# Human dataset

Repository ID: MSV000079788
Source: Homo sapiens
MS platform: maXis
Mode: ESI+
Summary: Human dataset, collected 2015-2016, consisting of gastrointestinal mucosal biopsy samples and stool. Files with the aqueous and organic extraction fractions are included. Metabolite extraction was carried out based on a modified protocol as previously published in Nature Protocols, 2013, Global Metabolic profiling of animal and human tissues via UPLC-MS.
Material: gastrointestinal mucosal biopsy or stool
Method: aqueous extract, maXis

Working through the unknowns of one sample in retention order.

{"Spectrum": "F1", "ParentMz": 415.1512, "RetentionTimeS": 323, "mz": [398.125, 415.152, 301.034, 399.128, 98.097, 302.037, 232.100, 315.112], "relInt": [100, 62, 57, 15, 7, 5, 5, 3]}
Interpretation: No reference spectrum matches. Formula candidates: C25H20N4NaO+ (93% of fragment height). Neutral losses: NH3 to 398.125. By mass alone: 98.097 C6H12N+.

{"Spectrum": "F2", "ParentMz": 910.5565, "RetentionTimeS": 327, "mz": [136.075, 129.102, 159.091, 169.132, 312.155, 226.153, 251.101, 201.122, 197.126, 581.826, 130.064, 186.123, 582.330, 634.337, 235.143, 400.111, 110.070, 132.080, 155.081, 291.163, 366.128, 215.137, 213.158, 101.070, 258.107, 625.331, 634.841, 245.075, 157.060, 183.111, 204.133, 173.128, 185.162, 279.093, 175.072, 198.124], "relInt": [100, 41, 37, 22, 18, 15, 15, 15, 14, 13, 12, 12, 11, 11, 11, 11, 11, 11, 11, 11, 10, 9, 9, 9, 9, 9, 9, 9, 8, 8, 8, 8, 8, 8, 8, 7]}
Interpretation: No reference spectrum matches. Formula: undetermined. By mass alone: 130.064 C9H8N+, 101.070 C4H9N2O+.

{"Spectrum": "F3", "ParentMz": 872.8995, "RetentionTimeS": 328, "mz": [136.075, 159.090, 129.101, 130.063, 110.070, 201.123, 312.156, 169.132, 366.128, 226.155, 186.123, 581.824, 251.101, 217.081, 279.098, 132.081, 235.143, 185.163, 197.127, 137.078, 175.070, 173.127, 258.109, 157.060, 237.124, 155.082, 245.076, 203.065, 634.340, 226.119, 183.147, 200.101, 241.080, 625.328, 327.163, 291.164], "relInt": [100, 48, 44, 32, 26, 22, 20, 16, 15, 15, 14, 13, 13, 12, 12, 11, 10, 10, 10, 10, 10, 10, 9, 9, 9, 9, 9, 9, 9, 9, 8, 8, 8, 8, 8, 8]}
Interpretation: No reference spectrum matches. Formula: undetermined. By mass alone: 132.081 C9H10N+.
